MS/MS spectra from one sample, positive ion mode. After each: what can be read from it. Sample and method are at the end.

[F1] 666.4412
69.0340 : 0.09 = C4H5O+
81.0701 : 0.04
85.0287 : 0.04
85.0649 : 0.07 = C5H9O+
97.0286 : 0.43 = C5H5O2+
109.1011 : 0.04
115.0390 : 0.49 = C5H7O3+
121.1009 : 0.03
217.1067 : 1.00 = C10H17O5+
313.1269 : 0.06
349.1490 : 0.10 = C15H25O9+
Annotation?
Best ion formula, uncertain: C33H64NO12+. Elutes at 19.4 min.

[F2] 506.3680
57.0704 : 0.04 = C4H9+
69.0340 : 0.15 = C4H5O+
85.0286 : 0.04 = C4H5O2+
85.0652 : 0.10 = C5H9O+
97.0286 : 0.45 = C5H5O2+
115.0389 : 0.62 = C5H7O3+
199.0964 : 0.05 = C10H15O4+
217.1066 : 1.00 = C10H17O5+
What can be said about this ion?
Best ion formula, uncertain: C26H52NO8+. Elutes at 18.8 min.

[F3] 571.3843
57.0705 : 1.00 = C4H9+
69.0701 : 0.04
71.0496 : 0.16 = C4H7O+
71.0859 : 0.05 = C5H11+
81.0339 : 0.22 = C5H5O+
81.0699 : 0.03
83.0857 : 0.05 = C6H11+
85.0651 : 0.30 = C5H9O+
85.1014 : 0.05 = C6H13+
89.0600 : 0.15
97.1009 : 0.04 = C7H13+
109.0284 : 0.58 = C6H5O2+
127.0388 : 0.38 = C6H7O3+
133.0855 : 0.08
135.1162 : 0.03
169.0486 : 0.03
197.0803 : 0.07 = C10H13O4+
211.0952 : 0.04
215.0907 : 0.08 = C10H15O5+
229.1063 : 0.05 = C11H17O5+
237.2204 : 0.08 = C16H29O+
299.1494 : 0.07 = C15H23O6+
317.1586 : 0.26 = C15H25O7+
359.1696 : 0.34 = C17H27O8+
359.2111 : 0.04
469.3155 : 0.05 = C26H45O7+
553.3732 : 0.03
571.3809 : 0.07 = C31H55O9+ (precursor)
Which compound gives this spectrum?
Best ion formula, uncertain: C31H55O9+. Elutes at 19.0 min.

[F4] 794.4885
57.0705 : 0.35 = C4H9+
69.0340 : 0.15 = C4H5O+
69.0703 : 0.10 = C5H9+
71.0495 : 0.07 = C4H7O+
81.0340 : 0.04 = C5H5O+
83.0859 : 0.11 = C6H11+
85.0287 : 0.04
85.0652 : 0.27 = C5H9O+
97.0287 : 0.35 = C5H5O2+
97.1013 : 0.12 = C7H13+
109.0285 : 0.20 = C6H5O2+
111.1170 : 0.05 = C8H15+
115.0389 : 0.36 = C5H7O3+
121.1012 : 0.07 = C9H13+
127.0391 : 0.21 = C6H7O3+
135.1169 : 0.07 = C10H15+
191.1786 : 0.05 = C14H23+
209.1897 : 0.89 = C14H25O+
217.1064 : 0.40 = C10H17O5+
247.1168 : 0.04 = C11H19O6+
297.2415 : 0.05 = C18H33O3+
317.1584 : 0.27 = C15H25O7+
335.1688 : 0.11 = C15H27O8+
359.1699 : 0.14 = C17H27O8+
371.2429 : 0.03
441.2835 : 0.93 = C24H41O7+
455.2996 : 1.00 = C25H43O7+
543.3523 : 0.47 = C29H51O9+
Which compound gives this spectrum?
C39H72NO15+; most likely C39H68O15 as [M+NH4]+. No structure assigned. Elutes at 19.1 min.

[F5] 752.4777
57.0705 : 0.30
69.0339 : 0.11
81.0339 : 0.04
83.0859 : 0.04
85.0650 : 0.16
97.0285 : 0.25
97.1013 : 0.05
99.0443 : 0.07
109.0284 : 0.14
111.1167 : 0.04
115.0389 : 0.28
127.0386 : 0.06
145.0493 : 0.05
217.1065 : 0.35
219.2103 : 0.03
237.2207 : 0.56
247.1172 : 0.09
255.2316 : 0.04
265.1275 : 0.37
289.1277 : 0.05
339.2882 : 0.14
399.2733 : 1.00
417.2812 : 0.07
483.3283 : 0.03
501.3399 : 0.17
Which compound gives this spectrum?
Fragments with one fitting formula: 145.0493 C6H9O4+, 127.0386 C6H7O3+, 115.0389 C5H7O3+, 109.0284 C6H5O2+, 99.0443 C5H7O2+, 97.1013 C7H13+, 97.0285 C5H5O2+, 85.0650 C5H9O+, 69.0339 C4H5O+. No formula scored well. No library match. Elutes at 18.6 min.

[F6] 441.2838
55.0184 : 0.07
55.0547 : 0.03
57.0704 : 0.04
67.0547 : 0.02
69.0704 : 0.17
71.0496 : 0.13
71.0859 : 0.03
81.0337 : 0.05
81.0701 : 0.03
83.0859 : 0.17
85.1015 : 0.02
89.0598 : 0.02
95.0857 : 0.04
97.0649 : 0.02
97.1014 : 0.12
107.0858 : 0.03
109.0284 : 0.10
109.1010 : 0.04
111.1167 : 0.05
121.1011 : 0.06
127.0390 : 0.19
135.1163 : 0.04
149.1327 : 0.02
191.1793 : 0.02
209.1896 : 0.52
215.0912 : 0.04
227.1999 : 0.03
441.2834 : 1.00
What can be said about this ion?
Fragments with one fitting formula: 135.1163 C10H15+, 127.0390 C6H7O3+, 121.1011 C9H13+, 111.1167 C8H15+, 109.1010 C8H13+, 109.0284 C6H5O2+, 107.0858 C8H11+, 97.1014 C7H13+, 95.0857 C7H11+, 83.0859 C6H11+, 81.0701 C6H9+, 81.0337 C5H5O+, 71.0859 C5H11+. No formula scored well. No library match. Elutes at 18.7 min.

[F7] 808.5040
57.0704 : 0.17 = C4H9+
69.0339 : 0.07 = C4H5O+
71.0497 : 0.15 = C4H7O+
81.0339 : 0.05 = C5H5O+
83.0858 : 0.07 = C6H11+
85.0651 : 0.14 = C5H9O+
97.0286 : 0.26 = C5H5O2+
109.0284 : 0.26 = C6H5O2+
115.0391 : 0.32 = C5H7O3+
127.0391 : 0.27 = C6H7O3+
197.0804 : 0.08 = C10H13O4+
199.0960 : 0.05 = C10H15O4+
203.0910 : 0.05 = C9H15O5+
215.0908 : 0.14 = C10H15O5+
217.1068 : 0.51 = C10H17O5+
219.2101 : 0.05 = C16H27+
233.1008 : 0.08 = C10H17O6+
237.2215 : 0.23 = C16H29O+
257.1013 : 0.05 = C12H17O6+
285.1330 : 0.07 = C14H21O6+
303.1432 : 0.51 = C14H23O7+
317.1581 : 0.09
321.1529 : 0.13
331.1729 : 0.04
345.1534 : 0.16 = C16H25O8+
469.3145 : 0.38 = C26H45O7+
557.3676 : 1.00 = C30H53O9+
571.3859 : 0.13
Which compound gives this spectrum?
C40H74NO15+; most likely C40H70O15 as [M+NH4]+. No structure assigned. Elutes at 18.9 min.

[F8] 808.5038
57.0705 : 0.27 = C4H9+
69.0340 : 0.06 = C4H5O+
69.0703 : 0.04 = C5H9+
83.0859 : 0.06 = C6H11+
85.0651 : 0.24 = C5H9O+
97.0286 : 0.18 = C5H5O2+
97.1013 : 0.05 = C7H13+
109.0284 : 0.11 = C6H5O2+
111.1168 : 0.03
115.0389 : 0.28 = C5H7O3+
127.0388 : 0.08 = C6H7O3+
135.1166 : 0.04
199.0965 : 0.04
209.1895 : 0.41 = C14H25O+
217.1065 : 0.29 = C10H17O5+
229.1069 : 0.04
247.1173 : 0.04 = C11H19O6+
311.2574 : 0.04
331.1742 : 0.12 = C16H27O7+
349.1834 : 0.04
373.1836 : 0.06
455.2991 : 1.00 = C25H43O7+
557.3676 : 0.26 = C30H53O9+
Identity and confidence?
C40H74NO15+; most likely C40H70O15 as [M+NH4]+. No structure assigned. Elutes at 18.6 min.

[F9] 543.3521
57.0705 : 0.98 = C4H9+
69.0703 : 0.13 = C5H9+
71.0495 : 0.14 = C4H7O+
81.0338 : 0.35 = C5H5O+
83.0859 : 0.13 = C6H11+
85.0652 : 0.41 = C5H9O+
89.0601 : 0.07 = C4H9O2+
95.0856 : 0.08 = C7H11+
97.1012 : 0.11 = C7H13+
109.0285 : 0.81 = C6H5O2+
121.1013 : 0.07 = C9H13+
127.0389 : 0.64 = C6H7O3+
135.1169 : 0.07 = C10H15+
191.1794 : 0.08 = C14H23+
197.0805 : 0.07 = C10H13O4+
209.1895 : 0.40 = C14H25O+
215.0904 : 0.19 = C10H15O5+
229.1066 : 0.11 = C11H17O5+
271.1154 : 0.08
299.1478 : 0.17 = C15H23O6+
317.1586 : 0.45 = C15H25O7+
359.1691 : 1.00 = C17H27O8+
423.2721 : 0.07
437.2895 : 0.08 = C25H41O6+
441.2837 : 0.79 = C24H41O7+
455.2992 : 0.53 = C25H43O7+
525.3386 : 0.10
543.3514 : 0.59 = C29H51O9+ (precursor)
Identity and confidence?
Best ion formula, uncertain: C29H51O9+. Elutes at 18.7 min.

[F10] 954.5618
69.0339 : 0.13 = C4H5O+
81.0338 : 0.03
85.0288 : 0.05 = C4H5O2+
85.0652 : 0.15 = C5H9O+
97.0286 : 0.38 = C5H5O2+
109.0285 : 0.11 = C6H5O2+
115.0390 : 0.40 = C5H7O3+
127.0389 : 0.11 = C6H7O3+
199.0964 : 0.03
203.0907 : 0.04 = C9H15O5+
217.1064 : 0.57 = C10H17O5+
237.2209 : 0.21 = C16H29O+
247.1190 : 0.05
251.1119 : 0.04
299.1487 : 0.05 = C15H23O6+
317.1587 : 1.00 = C15H25O7+
335.1685 : 0.11
349.1481 : 0.07 = C15H25O9+
359.1686 : 0.11
399.2748 : 0.04 = C22H39O6+
469.3147 : 0.14 = C26H45O7+
483.3306 : 0.09 = C27H47O7+
487.3234 : 0.05
501.3425 : 0.04
553.3737 : 0.04
571.3820 : 0.77 = C31H55O9+
589.3966 : 0.04
What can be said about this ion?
C46H84NO19+; most likely C46H80O19 as [M+NH4]+. No structure assigned. Elutes at 18.9 min.

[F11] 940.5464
69.0340 : 0.05 = C4H5O+
85.0652 : 0.09 = C5H9O+
97.0286 : 0.15 = C5H5O2+
109.0284 : 0.04 = C6H5O2+
115.0391 : 0.18 = C5H7O3+
127.0390 : 0.04
209.1896 : 0.24 = C14H25O+
217.1067 : 0.26 = C10H17O5+
311.2575 : 0.04 = C19H35O3+
331.1731 : 0.07
349.1478 : 0.03
455.2995 : 1.00 = C25H43O7+
469.3151 : 0.06 = C26H45O7+
557.3673 : 0.43 = C30H53O9+
Annotation?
C45H82NO19+; most likely C45H78O19 as [M+NH4]+. No structure assigned. Elutes at 19.1 min.

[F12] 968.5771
69.0338 : 0.05 = C4H5O+
85.0287 : 0.04
85.0650 : 0.32 = C5H9O+
97.0285 : 0.33 = C5H5O2+
109.0283 : 0.05 = C6H5O2+
115.0389 : 0.36 = C5H7O3+
127.0385 : 0.05 = C6H7O3+
199.0962 : 0.12 = C10H15O4+
217.1066 : 1.00 = C10H17O5+
237.2206 : 0.21 = C16H29O+
247.1177 : 0.06 = C11H19O6+
265.1274 : 0.10 = C11H21O7+
301.1611 : 0.04
331.1738 : 0.14
339.2879 : 0.03
349.1473 : 0.07
349.1859 : 0.04 = C16H29O8+
483.3294 : 0.34
501.3410 : 0.14 = C27H49O8+
567.3876 : 0.03
585.3999 : 0.20 = C32H57O9+
Annotation?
C47H86NO19+; most likely C47H82O19 as [M+NH4]+. No structure assigned. Elutes at 18.7 min.

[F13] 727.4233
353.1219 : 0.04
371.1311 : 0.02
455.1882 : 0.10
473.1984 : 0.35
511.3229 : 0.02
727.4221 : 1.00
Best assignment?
Formula candidates: C36H64NaO13+ (score 0.66, explains 94%). Top candidate: [M+Na]+ of C36H64O13. Assuming C36H64NaO13+: main product ions: 511.3229 C26H48NaO8+, 473.1984 C20H34NaO11+, 455.1882 C20H32NaO10+, 371.1311 C15H24NaO9+, 353.1219 C17H21O8+. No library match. Elutes at 19.4 min.

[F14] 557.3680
57.0705 : 1.00 = C4H9+
69.0703 : 0.12 = C5H9+
71.0496 : 0.18 = C4H7O+
81.0339 : 0.23 = C5H5O+
81.0701 : 0.11 = C6H9+
83.0858 : 0.12 = C6H11+
85.0652 : 0.36 = C5H9O+
95.0856 : 0.14 = C7H11+
97.1013 : 0.11 = C7H13+
109.0285 : 0.74 = C6H5O2+
109.1011 : 0.10 = C8H13+
121.1010 : 0.15 = C9H13+
127.0389 : 0.49 = C6H7O3+
209.1893 : 0.25 = C14H25O+
215.0907 : 0.12 = C10H15O5+
229.1066 : 0.15 = C11H17O5+
237.2206 : 0.08 = C16H29O+
303.1436 : 0.21 = C14H23O7+
313.1630 : 0.09
331.1746 : 0.21 = C16H27O7+
345.1543 : 0.35 = C16H25O8+
359.1680 : 0.10
373.1844 : 0.39 = C18H29O8+
437.2883 : 0.08 = C25H41O6+
455.3004 : 0.64 = C25H43O7+
469.3135 : 0.14
539.3553 : 0.09
557.3669 : 0.25 = C30H53O9+ (precursor)
Annotation?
Best ion formula, uncertain: C30H53O9+. Elutes at 19.2 min.

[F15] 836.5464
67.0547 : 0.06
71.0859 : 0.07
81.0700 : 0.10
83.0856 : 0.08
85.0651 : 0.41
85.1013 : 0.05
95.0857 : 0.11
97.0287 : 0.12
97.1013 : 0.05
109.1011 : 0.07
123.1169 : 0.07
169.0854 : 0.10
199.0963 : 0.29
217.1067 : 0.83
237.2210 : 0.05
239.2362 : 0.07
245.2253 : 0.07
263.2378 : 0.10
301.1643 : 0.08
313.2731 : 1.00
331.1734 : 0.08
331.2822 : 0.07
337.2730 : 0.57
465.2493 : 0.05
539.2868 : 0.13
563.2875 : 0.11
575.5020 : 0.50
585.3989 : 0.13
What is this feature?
Fragments with one fitting formula: 123.1169 C9H15+, 109.1011 C8H13+, 97.1013 C7H13+, 97.0287 C5H5O2+, 95.0857 C7H11+, 85.1013 C6H13+, 85.0651 C5H9O+, 83.0856 C6H11+, 81.0700 C6H9+, 71.0859 C5H11+. No formula scored well. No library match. Elutes at 19.3 min.

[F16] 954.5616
69.0339 : 0.06 = C4H5O+
81.0337 : 0.03
85.0651 : 0.11 = C5H9O+
97.0286 : 0.19 = C5H5O2+
109.0285 : 0.13 = C6H5O2+
115.0389 : 0.18 = C5H7O3+
127.0388 : 0.12 = C6H7O3+
215.0911 : 0.04
217.1065 : 0.26 = C10H17O5+
237.2207 : 0.14 = C16H29O+
299.1487 : 0.04 = C15H23O6+
317.1587 : 0.27 = C15H25O7+
335.1694 : 0.06 = C15H27O8+
359.1691 : 0.11 = C17H27O8+
469.3147 : 0.11 = C26H45O7+
483.3305 : 0.07 = C27H47O7+
571.3826 : 1.00 = C31H55O9+
585.3975 : 0.05 = C32H57O9+
What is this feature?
C46H84NO19+; most likely C46H80O19 as [M+NH4]+. No structure assigned. Elutes at 18.5 min.

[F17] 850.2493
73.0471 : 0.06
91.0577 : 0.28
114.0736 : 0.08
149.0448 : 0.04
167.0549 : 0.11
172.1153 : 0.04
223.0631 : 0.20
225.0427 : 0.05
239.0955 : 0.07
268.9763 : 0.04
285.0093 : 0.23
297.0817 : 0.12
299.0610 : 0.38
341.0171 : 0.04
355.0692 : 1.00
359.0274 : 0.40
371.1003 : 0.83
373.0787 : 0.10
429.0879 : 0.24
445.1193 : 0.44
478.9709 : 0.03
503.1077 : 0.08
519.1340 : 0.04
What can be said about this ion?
Likely siloxane background ion. Elutes at 18.9 min.

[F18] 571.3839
57.0705 : 0.74 = C4H9+
69.0703 : 0.08 = C5H9+
71.0496 : 0.26 = C4H7O+
81.0339 : 0.36 = C5H5O+
81.0702 : 0.05 = C6H9+
83.0858 : 0.09 = C6H11+
85.0651 : 0.62 = C5H9O+
93.0700 : 0.04
95.0857 : 0.04
97.1015 : 0.09 = C7H13+
99.0441 : 0.05 = C5H7O2+
109.0285 : 1.00 = C6H5O2+
109.1011 : 0.04 = C8H13+
121.1013 : 0.06 = C9H13+
127.0388 : 0.55 = C6H7O3+
135.1157 : 0.05
169.0491 : 0.05 = C8H9O4+
197.0805 : 0.05 = C10H13O4+
215.0915 : 0.11 = C10H15O5+
229.1067 : 0.09 = C11H17O5+
237.2204 : 0.14 = C16H29O+
257.1021 : 0.04 = C12H17O6+
299.1471 : 0.11
317.1587 : 0.21 = C15H25O7+
359.1691 : 0.33 = C17H27O8+
469.3125 : 0.06
483.3286 : 0.06
571.3828 : 0.11 = C31H55O9+ (precursor)
Identity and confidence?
Best ion formula, uncertain: C31H55O9+. Elutes at 18.5 min.

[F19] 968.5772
69.0339 : 0.04
85.0651 : 0.12 = C5H9O+
97.0287 : 0.15 = C5H5O2+
109.0285 : 0.07 = C6H5O2+
115.0388 : 0.14 = C5H7O3+
127.0387 : 0.05 = C6H7O3+
217.1066 : 0.12 = C10H17O5+
237.2207 : 0.33 = C16H29O+
247.1171 : 0.04
331.1737 : 0.13
339.2889 : 0.05 = C21H39O3+
349.1493 : 0.04 = C15H25O9+
349.1859 : 0.06 = C16H29O8+
373.1861 : 0.04
483.3303 : 1.00 = C27H47O7+
501.3415 : 0.04 = C27H49O8+
585.3977 : 0.44 = C32H57O9+
What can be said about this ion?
C47H86NO19+; most likely C47H82O19 as [M+NH4]+. No structure assigned. Elutes at 19.1 min.

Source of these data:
Source: Solanum
Mass spectrometer: Q Exactive Plus
Preparation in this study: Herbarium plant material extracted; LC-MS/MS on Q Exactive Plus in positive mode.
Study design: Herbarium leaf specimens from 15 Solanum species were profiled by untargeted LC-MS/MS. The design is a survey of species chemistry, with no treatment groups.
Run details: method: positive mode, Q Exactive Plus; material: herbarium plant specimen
Title: RFA Herbarium Solanum samples 2018
MassIVE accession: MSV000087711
